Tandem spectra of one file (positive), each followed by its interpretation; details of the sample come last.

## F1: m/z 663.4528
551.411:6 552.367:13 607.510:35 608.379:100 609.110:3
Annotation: Ion formula C42H64O4P+; adduct and structure open. This scan alone may not settle the call. Much of the strong signal is not assigned to this ion. Retention 1258 s.

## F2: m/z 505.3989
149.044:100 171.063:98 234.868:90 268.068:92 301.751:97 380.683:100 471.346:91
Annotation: Tentative composition C30H53N2O4+. This scan alone may not settle the call. Retention 1238 s.

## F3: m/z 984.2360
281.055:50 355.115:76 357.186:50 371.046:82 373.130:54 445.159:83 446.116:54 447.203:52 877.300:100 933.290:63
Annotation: Reads as siloxane background ion. This scan alone may not settle the call. Retention 1309 s.

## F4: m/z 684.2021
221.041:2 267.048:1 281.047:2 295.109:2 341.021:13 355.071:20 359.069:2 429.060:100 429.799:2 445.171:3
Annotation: Reads as siloxane background ion. This scan alone may not settle the call. Retention 1312 s.

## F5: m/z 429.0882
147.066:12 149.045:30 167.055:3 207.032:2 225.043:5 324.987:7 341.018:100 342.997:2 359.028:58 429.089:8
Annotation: Reads as siloxane background ion. Retention 1296 s.

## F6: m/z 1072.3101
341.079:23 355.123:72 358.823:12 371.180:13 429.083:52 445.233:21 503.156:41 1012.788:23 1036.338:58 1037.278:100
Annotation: Precursor loses H2O + NH3 to 1037.278, HCl to 1036.338. No formula scored well. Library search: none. Retention 1225 s.

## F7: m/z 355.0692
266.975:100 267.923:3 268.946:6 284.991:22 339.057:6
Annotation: Reads as inorganic or metal-containing ion. Retention 1221 s.

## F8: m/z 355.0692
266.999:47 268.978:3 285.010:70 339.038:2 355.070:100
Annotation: Reads as siloxane background ion. Retention 1220 s.

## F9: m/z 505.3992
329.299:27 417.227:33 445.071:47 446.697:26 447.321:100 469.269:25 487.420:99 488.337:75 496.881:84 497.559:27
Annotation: Tentative composition C30H53N2O4+. This scan alone may not settle the call. Retention 1250 s.

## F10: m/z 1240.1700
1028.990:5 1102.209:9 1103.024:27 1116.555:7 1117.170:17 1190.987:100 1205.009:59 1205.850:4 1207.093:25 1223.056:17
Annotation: Ion formula C76H152N4NaO6+; adduct and structure open. This ion alone may not settle the call. Much of the strong signal is not assigned to this ion. Retention 1327 s.

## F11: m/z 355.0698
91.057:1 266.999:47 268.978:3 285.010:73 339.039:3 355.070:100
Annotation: Reads as siloxane background ion. Retention 1286 s.

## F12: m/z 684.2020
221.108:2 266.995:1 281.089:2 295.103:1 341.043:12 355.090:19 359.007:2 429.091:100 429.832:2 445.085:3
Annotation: Reads as siloxane background ion. Retention 1294 s.

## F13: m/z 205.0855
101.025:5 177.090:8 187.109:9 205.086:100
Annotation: Tentative composition C12H13O3+. This scan alone may not settle the call. Retention 1250 s.

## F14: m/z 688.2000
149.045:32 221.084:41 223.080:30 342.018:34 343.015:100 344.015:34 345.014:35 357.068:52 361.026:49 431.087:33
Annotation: Ranked ion formulas (unconfirmed): C29H39NO16P+ (score 0.10, explains 100%). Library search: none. Retention 1303 s.

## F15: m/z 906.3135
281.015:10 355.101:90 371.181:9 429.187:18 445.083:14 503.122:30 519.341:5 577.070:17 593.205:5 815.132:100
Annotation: Reads as siloxane background ion. This scan alone may not settle the call. Retention 1285 s.

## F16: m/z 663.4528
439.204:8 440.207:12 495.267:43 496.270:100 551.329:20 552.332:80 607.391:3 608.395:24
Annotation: Likely Tris(2,4-di-tert-butylphenyl)phosphate, CC(C)(C)c1ccc(OP(=O)(Oc2ccc(C(C)(C)C)cc2C(C)(C)C)Oc2ccc(C(C)(C)C)cc2C(C)(C)C)c(C(C)(C)C)c1 (C42H63O4P, [M+H]+). Retention 1258 s.

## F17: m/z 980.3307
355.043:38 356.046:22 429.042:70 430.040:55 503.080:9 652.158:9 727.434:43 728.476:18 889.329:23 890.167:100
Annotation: Reads as siloxane background ion. This scan alone may not settle the call. Retention 1334 s.

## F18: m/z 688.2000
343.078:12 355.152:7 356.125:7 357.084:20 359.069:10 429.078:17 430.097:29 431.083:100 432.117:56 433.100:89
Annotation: Ranked ion formulas (unconfirmed): C34H35NNaO13+ (score 0.09, explains 93%). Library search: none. Retention 1303 s.

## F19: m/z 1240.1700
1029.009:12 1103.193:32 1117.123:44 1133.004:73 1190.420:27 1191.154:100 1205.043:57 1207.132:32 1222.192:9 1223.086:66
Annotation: Tentative composition C76H152N4NaO6+. This ion alone may not settle the call. Much of the strong signal is not assigned to this ion. Retention 1337 s.

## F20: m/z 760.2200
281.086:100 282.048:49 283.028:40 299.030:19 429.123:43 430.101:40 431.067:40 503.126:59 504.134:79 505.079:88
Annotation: Reads as siloxane background ion. This scan alone may not settle the call. Retention 1356 s.

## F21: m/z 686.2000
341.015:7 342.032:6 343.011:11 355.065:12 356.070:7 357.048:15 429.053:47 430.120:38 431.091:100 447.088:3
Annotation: Reads as siloxane background ion. This scan alone may not settle the call. Retention 1303 s.

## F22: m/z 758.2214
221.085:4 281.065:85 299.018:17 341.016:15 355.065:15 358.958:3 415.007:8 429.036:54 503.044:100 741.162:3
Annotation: Reads as siloxane background ion. This scan alone may not settle the call. Retention 1356 s.

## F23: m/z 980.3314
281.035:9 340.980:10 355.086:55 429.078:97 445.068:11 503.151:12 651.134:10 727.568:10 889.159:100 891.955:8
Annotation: Reads as siloxane background ion. This scan alone may not settle the call. Retention 1343 s.

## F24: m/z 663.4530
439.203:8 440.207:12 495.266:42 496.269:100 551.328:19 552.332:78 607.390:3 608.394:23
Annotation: Likely Tris(2,4-di-tert-butylphenyl)phosphate, CC(C)(C)c1ccc(OP(=O)(Oc2ccc(C(C)(C)C)cc2C(C)(C)C)Oc2ccc(C(C)(C)C)cc2C(C)(C)C)c(C(C)(C)C)c1 (C42H63O4P, [M+H]+). Retention 1268 s.

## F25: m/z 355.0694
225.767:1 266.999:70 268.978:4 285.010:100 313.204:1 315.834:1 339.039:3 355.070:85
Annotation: Reads as siloxane background ion. Retention 1232 s.

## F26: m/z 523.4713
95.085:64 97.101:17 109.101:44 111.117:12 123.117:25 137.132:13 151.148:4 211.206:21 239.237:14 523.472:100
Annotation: Tentative composition C33H63O4+. Retention 1310 s.
Fragment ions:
  95.085: C7H11+
  97.101: C7H13+
  109.101: C8H13+
  111.117: C8H15+
  123.117: C9H15+
  137.132: C10H17+
  151.148: C11H19+
  211.206: C14H27O+
  239.237: C16H31O+
  523.472: precursor

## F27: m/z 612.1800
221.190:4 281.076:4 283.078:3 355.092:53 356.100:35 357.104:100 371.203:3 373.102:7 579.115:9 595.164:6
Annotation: Reads as siloxane background ion. This scan alone may not settle the call. Retention 1229 s.

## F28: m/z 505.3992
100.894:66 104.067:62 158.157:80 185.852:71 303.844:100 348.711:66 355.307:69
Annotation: Tentative composition C30H53N2O4+. This scan alone may not settle the call. Retention 1249 s.

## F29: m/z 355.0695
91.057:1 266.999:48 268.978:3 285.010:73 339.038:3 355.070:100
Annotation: Reads as siloxane background ion. Retention 1297 s.

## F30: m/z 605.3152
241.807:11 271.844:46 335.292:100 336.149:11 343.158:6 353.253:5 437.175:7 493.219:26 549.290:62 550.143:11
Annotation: Ion formula C33H51O6P2+; adduct and structure open. This scan alone may not settle the call. Retention 1206 s.

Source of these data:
MS platform: LTQ Velos ETD
Run type: pooled QC
Method: LC-MS/MS lipidomics, positive mode
Title: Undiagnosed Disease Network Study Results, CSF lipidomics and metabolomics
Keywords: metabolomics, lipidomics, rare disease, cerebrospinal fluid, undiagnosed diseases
